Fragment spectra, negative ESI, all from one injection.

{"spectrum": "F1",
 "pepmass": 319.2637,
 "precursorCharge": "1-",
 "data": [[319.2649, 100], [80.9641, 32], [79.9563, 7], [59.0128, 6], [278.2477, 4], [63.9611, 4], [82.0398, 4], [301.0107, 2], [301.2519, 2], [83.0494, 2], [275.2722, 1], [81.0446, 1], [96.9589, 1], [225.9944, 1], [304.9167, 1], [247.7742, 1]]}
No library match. Formula: undetermined. Small ions: 83.0494 C5H7O-, 82.0398 C3H4N3-, 59.0128 C2H3O2-.

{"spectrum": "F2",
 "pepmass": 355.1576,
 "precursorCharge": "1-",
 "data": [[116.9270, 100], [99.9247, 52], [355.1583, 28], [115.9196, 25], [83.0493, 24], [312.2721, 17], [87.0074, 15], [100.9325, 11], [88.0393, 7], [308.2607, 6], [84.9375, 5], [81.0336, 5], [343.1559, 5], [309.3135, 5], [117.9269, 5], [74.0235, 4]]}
Reads as iron adduct ion (FeC17H31O4-).

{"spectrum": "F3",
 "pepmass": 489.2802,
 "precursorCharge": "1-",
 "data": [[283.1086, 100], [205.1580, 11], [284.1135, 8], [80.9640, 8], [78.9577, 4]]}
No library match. Tentative formulas, best first: C25H46O5PS-, score 0.09.

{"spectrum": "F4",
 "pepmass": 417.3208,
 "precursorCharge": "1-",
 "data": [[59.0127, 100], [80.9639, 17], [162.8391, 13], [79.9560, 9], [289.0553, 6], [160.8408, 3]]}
Ion formula probably C23H45O6-.
Peak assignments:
m/z 59.0127 C2H3O2-

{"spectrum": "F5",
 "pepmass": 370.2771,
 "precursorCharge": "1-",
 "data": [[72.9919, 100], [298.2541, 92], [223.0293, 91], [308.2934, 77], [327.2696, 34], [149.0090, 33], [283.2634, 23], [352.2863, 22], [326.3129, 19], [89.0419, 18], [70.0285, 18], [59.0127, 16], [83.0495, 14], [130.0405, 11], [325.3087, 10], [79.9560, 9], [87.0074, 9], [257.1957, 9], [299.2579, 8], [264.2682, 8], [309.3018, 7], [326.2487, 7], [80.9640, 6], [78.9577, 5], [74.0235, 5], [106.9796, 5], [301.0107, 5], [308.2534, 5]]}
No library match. Formula: undetermined. Mass differences fit HNCO to 327.2696. Small ions: 87.0074 C3H3O3-, 83.0495 C5H7O-, 74.0235 C2H4NO2-, 72.9919 C2HO3-, 59.0127 C2H3O2-.

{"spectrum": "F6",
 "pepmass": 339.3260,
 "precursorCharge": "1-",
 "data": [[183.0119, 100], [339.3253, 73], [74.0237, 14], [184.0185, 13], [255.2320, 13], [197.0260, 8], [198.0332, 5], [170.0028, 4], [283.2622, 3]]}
Ion formula probably C22H43O2-.

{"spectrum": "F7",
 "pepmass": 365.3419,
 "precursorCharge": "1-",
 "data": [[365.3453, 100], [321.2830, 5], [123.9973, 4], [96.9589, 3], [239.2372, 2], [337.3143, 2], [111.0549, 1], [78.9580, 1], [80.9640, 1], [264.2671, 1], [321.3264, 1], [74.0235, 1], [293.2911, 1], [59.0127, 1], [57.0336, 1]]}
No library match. Formula: undetermined. Small ions: 111.0549 C5H7N2O-, 74.0235 C2H4NO2-, 59.0127 C2H3O2-, 57.0336 C3H5O-.

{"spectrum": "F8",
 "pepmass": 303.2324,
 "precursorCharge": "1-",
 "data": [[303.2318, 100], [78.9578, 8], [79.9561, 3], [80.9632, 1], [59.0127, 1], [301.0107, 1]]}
Ion formula probably C20H31O2-.

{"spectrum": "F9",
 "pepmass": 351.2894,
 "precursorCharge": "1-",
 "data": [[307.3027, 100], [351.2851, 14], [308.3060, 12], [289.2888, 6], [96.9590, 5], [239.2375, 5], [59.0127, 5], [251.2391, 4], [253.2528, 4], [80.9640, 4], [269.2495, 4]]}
Ion C22H39O3-, likely [M-H]- of C22H40O3; structure open.

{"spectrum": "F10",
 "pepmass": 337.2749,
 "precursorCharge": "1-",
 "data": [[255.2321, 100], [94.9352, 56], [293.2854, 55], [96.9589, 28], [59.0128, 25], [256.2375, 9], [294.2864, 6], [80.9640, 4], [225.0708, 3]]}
Ion formula probably C21H37O3-.

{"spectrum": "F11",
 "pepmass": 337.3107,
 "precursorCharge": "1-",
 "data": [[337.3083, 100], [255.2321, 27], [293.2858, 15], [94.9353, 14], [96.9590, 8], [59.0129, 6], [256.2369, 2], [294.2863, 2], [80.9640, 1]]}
Ion C22H41O2-, likely [M-H]- of C22H42O2; structure open.

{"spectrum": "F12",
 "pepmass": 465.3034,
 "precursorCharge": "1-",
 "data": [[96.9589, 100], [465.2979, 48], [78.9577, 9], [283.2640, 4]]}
[M-H]- of C27H46O4S; best candidate, uncertain: cholesterol sulfate, CC(C)CCCC(C)C1CCC2C3CC=C4CC(OS(=O)(=O)O)CCC4(C)C3CCC12C.
Candidates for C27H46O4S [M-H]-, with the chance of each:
cholesterol sulfate, CC(C)CCCC(C)C1CCC2C3CC=C4CC(OS(=O)(=O)O)CCC4(C)C3CCC12C (50%)
CC(CCC(C)(C)C)C1CCC2C3CC=C4CC(OS(=O)(=O)O)CCC4(C)C3CCC12C (11%)
CC(C)CCCC(C)C1CC2C3CC=C4CC(OS(=O)(=O)O)CCC4(C)C3CCC2(C)C1 (4%)
none of these (35%)
Peak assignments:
m/z 96.9589 HO4S-
m/z 465.2979 C27H45O4S- (precursor)

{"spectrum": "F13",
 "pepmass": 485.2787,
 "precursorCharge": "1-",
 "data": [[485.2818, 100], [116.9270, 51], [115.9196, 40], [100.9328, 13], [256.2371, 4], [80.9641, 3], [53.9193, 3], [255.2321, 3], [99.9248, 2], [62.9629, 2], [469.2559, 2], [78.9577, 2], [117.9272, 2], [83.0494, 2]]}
Ion formula probably C22H44O9P-. The selected precursor is its M+2 isotope peak.

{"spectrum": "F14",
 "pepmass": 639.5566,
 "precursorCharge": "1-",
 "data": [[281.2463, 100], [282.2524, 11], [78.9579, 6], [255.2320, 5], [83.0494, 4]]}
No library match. Tentative formulas, best first: C40H71N4O2-, score 0.19.

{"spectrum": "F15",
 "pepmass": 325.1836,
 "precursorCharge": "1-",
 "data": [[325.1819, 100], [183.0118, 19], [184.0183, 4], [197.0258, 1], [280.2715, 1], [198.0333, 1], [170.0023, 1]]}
Ion formula probably C18H29O3S-. This spectrum alone may not be enough to confirm it.

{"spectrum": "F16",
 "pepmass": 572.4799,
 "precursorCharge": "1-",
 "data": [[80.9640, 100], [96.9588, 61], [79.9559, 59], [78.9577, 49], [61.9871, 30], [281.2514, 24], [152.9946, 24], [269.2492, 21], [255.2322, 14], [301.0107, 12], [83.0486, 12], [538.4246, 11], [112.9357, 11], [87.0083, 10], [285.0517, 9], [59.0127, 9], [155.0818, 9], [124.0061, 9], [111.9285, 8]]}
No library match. Formula: undetermined. Small ions: 155.0818 C7H11N2O2-, 87.0083 C3H3O3-, 59.0127 C2H3O2-.

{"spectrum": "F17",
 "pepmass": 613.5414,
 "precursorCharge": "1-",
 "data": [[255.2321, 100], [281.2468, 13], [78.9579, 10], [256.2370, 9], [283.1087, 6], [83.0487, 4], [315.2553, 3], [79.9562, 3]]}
Ion formula probably C37H73O6-.
Peak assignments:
m/z 255.2321 C16H31O2-
m/z 281.2468 C18H33O2-

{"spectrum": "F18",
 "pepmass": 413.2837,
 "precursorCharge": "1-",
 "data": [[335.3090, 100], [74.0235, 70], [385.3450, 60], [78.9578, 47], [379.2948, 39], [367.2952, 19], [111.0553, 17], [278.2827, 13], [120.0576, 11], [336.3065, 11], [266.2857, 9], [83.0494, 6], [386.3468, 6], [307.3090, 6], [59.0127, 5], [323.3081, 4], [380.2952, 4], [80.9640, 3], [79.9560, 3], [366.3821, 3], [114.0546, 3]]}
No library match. Formula: undetermined. Mass differences fit H2S to 379.2948. Small ions: 111.0553 C5H7N2O-, 83.0494 C5H7O-, 74.0235 C2H4NO2-.

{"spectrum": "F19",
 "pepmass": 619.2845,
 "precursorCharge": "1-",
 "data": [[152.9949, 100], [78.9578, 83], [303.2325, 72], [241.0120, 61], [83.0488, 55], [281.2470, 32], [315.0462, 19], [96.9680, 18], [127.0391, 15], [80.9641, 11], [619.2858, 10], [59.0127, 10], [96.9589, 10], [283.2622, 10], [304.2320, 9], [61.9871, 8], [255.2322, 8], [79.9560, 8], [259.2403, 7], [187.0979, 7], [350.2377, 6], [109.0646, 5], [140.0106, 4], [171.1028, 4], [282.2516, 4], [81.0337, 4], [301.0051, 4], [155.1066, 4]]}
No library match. Formula: undetermined. Small ions: 127.0391 C6H7O3-, 59.0127 C2H3O2-.

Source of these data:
Study organism: Rattus norvegicus
MS platform: Thermo Q Exactive HF-X Orbitrap
This injection: method: negative ion mode, reversed phase HSS T3; material: Rat H9C2 cell line; chromatography: Reversed phase; ACQUITY UPLC HSS T3 (100 x 2.1mm,1.8um)
Dataset: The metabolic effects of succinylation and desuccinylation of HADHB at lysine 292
